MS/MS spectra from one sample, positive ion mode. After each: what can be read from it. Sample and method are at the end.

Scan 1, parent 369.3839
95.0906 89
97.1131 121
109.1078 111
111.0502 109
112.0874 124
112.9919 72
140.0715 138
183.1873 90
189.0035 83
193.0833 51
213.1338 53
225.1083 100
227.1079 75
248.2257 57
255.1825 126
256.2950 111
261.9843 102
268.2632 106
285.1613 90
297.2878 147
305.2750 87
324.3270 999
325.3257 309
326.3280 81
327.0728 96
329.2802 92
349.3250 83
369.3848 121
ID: Ion formula probably C23H49N2O+. RT = 8.4 min

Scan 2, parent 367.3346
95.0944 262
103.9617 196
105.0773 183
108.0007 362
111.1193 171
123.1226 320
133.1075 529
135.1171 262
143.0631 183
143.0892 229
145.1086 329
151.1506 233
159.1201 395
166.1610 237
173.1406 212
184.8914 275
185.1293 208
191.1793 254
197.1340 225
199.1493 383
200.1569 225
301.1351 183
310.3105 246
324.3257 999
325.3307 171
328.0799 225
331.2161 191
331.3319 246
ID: Ion formula probably C27H43+. This scan alone may not settle the call. Some main peaks are unassigned, so the spectrum may be mixed. RT = 9.5 min

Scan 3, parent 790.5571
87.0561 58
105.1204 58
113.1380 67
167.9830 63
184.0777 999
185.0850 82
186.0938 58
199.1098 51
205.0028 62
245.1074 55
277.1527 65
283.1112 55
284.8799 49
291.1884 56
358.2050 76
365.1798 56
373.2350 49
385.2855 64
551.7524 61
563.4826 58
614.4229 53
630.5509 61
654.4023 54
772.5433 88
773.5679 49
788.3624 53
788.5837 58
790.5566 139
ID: Composition C42H81NO10P+; not identified further. Some main peaks are unassigned, so the spectrum may be mixed. RT = 9.0 min

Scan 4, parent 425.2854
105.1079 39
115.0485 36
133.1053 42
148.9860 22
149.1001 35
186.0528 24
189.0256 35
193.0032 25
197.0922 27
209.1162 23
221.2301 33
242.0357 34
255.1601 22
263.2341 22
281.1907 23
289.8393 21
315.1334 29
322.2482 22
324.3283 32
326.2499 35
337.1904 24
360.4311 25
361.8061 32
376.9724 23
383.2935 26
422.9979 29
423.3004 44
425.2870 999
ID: Ion formula probably C22H42NaO6+. This ion alone may not settle the call. RT = 8.7 min

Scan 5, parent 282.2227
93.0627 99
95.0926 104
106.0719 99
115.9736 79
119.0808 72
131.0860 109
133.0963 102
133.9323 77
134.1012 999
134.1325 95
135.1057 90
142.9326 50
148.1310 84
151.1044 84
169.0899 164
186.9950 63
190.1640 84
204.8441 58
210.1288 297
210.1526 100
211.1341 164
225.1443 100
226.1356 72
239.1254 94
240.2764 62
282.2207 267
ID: Composition C20H28N+; not identified further. This scan alone may not settle the call. Some main peaks are unassigned, so the spectrum may be mixed. RT = 8.9 min

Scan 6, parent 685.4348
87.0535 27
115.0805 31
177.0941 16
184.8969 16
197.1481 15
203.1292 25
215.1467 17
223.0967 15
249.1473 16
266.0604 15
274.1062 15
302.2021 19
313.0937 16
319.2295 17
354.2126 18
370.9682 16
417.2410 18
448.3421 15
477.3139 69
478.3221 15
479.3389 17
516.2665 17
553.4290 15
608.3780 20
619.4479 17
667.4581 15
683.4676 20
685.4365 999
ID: Composition C42H63NaO4P+; not identified further. This ion alone may not settle the call. RT = 10.0 min

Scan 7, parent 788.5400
123.0498 77
125.0044 81
142.1255 72
150.0067 109
177.1310 67
184.0763 999 C12H10NO+
185.0809 67
185.1000 104
217.1014 85 C17H13+
233.1717 85
277.1751 75
301.2247 82
302.7827 106
311.2952 90 C20H39O2+
339.2667 84
360.1630 90
371.2375 87 C27H31O+
372.0176 68
378.3242 77
422.3192 70
437.1741 71
442.5228 90
457.0669 86
488.3924 90 C27H54NO6+
547.1707 68
604.5428 106 C35H75NO4P+
786.5952 78
788.5315 96
ID: Ion formula probably C42H79NO10P+. Class: Glycerophospholipids. RT = 9.5 min

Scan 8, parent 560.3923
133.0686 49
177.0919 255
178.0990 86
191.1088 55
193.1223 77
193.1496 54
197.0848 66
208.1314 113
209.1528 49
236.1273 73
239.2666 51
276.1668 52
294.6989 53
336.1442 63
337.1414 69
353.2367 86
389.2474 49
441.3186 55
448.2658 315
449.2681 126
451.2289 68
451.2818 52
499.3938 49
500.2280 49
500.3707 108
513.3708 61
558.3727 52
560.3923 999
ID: Ion formula probably C31H55NNaO6+. This scan alone may not settle the call. RT = 9.7 min

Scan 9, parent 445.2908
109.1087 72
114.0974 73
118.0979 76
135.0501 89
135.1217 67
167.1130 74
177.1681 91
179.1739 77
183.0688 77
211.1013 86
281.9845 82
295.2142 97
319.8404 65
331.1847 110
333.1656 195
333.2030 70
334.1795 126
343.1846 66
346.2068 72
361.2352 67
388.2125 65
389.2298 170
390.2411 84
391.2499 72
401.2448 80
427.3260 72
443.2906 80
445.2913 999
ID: Ion formula probably C25H42NaO5+. This ion alone may not settle the call. RT = 9.1 min

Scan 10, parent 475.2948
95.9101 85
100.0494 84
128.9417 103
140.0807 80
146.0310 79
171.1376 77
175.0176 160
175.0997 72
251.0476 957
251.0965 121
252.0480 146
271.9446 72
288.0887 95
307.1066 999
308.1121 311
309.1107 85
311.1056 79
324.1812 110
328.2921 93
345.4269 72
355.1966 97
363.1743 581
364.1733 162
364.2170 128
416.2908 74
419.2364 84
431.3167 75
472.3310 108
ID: Composition C28H44O4P+; not identified further. This scan alone may not settle the call. RT = 8.7 min

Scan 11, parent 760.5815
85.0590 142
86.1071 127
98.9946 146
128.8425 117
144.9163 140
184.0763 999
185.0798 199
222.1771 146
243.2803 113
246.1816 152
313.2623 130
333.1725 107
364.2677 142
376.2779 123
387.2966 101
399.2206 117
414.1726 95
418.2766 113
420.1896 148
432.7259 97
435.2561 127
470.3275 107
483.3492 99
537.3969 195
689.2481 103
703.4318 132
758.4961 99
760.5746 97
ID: Probably PC 34:1, C42H82NO8P, as [M+H]+. RT = 8.9 min

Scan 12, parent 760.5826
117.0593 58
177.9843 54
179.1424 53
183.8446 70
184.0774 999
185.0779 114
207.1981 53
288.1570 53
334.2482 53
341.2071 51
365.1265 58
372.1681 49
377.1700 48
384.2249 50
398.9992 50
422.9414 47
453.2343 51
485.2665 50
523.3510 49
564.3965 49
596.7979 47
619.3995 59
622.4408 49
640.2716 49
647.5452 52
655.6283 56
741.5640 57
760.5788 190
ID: Composition C42H83NO8P+; not identified further. RT = 9.5 min

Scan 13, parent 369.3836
79.0646 53
81.0760 57
92.0663 79
94.0720 52
95.0936 69
104.0186 54
108.0484 63
119.0850 54 C9H11+
121.1064 54
136.1166 97
137.0994 61
164.1152 59
198.2242 47
212.9656 58
219.0067 56
219.1773 45
227.1050 60
249.2701 48
267.2712 54
283.2580 49
309.2752 43
312.2537 57
320.1963 69
324.3255 999 C21H42NO+ loss of C2H7N
325.3307 325
326.3383 41
339.2524 44
369.3891 126
ID: Likely formula C23H48N2O ([M+H]+, ion C23H49N2O+). RT = 8.0 min.
Possible structures for C23H48N2O [M+H]+ (probability): Stearamidopropyl dimethylamine, CCCCCCCCCCCCCCCCCC(=O)NCCCN(C)C (0.33); N-[3-(dimethylamino)propyl]-16-methylheptadecanamide, CC(C)CCCCCCCCCCCCCCC(=O)NCCCN(C)C (0.12); N-[1-(dimethylamino)propan-2-yl]octadecanamide, CCCCCCCCCCCCCCCCCC(=O)NC(C)CN(C)C (0.04); something else (0.51)

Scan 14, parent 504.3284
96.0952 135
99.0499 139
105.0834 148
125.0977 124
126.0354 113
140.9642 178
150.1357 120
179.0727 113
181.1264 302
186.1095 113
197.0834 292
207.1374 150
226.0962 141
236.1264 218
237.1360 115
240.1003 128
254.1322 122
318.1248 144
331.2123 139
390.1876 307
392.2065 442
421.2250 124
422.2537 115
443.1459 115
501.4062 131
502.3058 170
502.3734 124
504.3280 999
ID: Ion formula probably C27H47NNaO6+. This scan alone may not settle the call. RT = 8.8 min

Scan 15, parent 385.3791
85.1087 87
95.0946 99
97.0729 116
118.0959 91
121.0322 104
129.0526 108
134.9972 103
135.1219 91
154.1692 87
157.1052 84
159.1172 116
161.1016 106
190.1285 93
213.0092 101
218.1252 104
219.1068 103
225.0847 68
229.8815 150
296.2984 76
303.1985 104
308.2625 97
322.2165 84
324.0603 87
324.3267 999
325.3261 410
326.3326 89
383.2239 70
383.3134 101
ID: Ion formula probably C23H49N2O2+. This scan alone may not settle the call. Some main peaks are unassigned, so the spectrum may be mixed. RT = 7.7 min

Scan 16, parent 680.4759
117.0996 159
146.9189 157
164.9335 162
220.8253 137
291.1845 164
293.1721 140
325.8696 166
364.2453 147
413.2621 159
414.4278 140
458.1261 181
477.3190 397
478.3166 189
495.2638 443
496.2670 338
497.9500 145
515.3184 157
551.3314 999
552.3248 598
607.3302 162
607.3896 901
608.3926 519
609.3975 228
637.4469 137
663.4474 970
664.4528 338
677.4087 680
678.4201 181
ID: Ion formula probably C42H67NO4P+. This scan alone may not settle the call. RT = 10.0 min

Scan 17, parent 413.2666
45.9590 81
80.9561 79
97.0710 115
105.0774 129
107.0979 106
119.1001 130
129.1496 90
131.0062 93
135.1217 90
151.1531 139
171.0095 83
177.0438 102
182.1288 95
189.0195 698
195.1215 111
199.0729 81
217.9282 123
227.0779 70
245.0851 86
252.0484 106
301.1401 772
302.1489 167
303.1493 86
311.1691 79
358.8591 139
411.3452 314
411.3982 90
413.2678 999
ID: [M+Na]+ of C24H38O4; a weak lead is Diisooctyl phthalate, CC(C)CCCCCOC(=O)c1ccccc1C(=O)OCCCCCC(C)C or something close to it. RT = 9.9 min

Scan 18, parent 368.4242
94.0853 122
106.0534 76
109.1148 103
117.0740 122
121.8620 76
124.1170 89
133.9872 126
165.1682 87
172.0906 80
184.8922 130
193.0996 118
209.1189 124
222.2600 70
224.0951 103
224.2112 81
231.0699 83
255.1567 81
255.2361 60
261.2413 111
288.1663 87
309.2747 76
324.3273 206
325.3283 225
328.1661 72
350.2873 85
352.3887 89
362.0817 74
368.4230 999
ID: Ion formula probably C25H54N+. This scan alone may not settle the call. Some main peaks are unassigned, so the spectrum may be mixed. RT = 9.9 min

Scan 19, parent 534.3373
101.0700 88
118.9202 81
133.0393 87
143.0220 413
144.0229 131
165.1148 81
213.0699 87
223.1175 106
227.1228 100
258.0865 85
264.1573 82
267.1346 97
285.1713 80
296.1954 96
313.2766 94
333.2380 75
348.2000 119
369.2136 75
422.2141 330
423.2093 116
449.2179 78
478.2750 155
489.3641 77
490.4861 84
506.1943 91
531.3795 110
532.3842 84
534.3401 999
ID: Mass differences fit C4H8 to 478.2750. Small ions: 101.0700 C4H9N2O+. No formula scored well. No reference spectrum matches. RT = 8.6 min

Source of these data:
Source: Mus musculus
Mass spectrometer: maXis
Study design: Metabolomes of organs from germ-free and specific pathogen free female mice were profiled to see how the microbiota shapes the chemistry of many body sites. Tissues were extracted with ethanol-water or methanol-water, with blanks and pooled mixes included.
Genotype: specific pathogen free
Health: healthy
Extract: ethanol-water (9:1)
Sex: female
Method: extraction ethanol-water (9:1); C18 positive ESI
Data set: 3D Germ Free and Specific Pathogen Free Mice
Keywords: mouse
Accession: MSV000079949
